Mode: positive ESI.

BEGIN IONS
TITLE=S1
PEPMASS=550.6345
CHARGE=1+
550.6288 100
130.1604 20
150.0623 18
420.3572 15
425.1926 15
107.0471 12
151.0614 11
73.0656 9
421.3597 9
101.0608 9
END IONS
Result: Ion formula probably C38H80N+. Retention time: 12.1 min.

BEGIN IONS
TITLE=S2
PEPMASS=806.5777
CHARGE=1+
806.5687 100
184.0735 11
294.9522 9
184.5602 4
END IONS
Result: Composition C46H81NO8P+; not identified further. A better scan would help confirm this. Retention time: 12.3 min.

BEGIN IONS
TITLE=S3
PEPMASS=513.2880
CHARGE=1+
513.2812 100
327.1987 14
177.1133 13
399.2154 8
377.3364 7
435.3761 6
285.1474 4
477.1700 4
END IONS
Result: Ion formula probably C28H42NaO7+. This ion alone may not settle the call. Retention time: 12.3 min.

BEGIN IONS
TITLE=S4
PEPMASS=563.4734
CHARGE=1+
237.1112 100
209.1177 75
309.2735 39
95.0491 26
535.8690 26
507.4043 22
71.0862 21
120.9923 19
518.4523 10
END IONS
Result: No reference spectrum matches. No confident formula. Precursor loses C4H8 to 507.4043. Low-mass fragments fit 71.0862 C5H11+. Retention time: 12.7 min.

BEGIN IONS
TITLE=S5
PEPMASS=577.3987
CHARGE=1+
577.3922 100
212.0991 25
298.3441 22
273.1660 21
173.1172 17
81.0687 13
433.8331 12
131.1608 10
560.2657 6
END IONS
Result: Ion formula probably C28H58NaO10+. This ion alone may not settle the call. Retention time: 12.8 min.

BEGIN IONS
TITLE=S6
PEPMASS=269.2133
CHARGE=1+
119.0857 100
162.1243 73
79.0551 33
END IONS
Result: Main product ions: 119.0857 C9H11+, 79.0551 C6H7+. Ion C16H29O3+, likely [M+H]+ of C16H28O3; structure open. Retention time: 12.9 min.
Structure candidates for C16H28O3 [M+H]+, most likely first: hexadecane-2,5,8-trione, CCCCCCCCC(=O)CCC(=O)CCC(C)=O, p=0.15; COCOCC1(C)C(CO)C=CC2CC(C)CCC21, p=0.05; Tremulene-6,10,12-triol, CCC1=C2C(O)C(C)(C)CC2C(C)(O)CCC1CO, p=0.04; none of these, p=0.76

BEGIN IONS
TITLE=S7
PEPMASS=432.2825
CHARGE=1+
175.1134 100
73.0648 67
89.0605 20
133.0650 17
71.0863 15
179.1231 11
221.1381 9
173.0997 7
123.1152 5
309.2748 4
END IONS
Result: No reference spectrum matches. No confident formula. Low-mass fragments fit 89.0605 C4H9O2+, 71.0863 C5H11+. Possible markers: 89.0605 (polyethylene glycol unit). Retention time: 13.1 min.

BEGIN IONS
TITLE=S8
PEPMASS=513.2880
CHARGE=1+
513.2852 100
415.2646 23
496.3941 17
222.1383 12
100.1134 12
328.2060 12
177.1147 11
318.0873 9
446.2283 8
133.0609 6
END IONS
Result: Ion formula probably C28H42NaO7+. This ion alone may not settle the call. Retention time: 13.2 min.

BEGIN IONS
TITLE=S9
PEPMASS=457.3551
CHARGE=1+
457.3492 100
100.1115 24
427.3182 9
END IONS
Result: Ion formula probably C24H50NaO6+. This ion alone may not settle the call. Retention time: 13.3 min.

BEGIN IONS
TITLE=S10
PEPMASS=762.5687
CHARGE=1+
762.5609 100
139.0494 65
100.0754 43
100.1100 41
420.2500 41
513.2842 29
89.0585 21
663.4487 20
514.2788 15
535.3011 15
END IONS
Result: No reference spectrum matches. No confident formula. Low-mass fragments fit 139.0494 C6H7N2O2+, 89.0585 C4H9O2+. Possible markers: 89.0585 (polyethylene glycol unit). Retention time: 13.4 min.

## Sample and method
Instrument: 6560 Q-TOF LC/MS
Study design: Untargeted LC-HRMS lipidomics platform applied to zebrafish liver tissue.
Run type: pooled QC
Title: Lipidomics of zebrafish liver tissues
Accession: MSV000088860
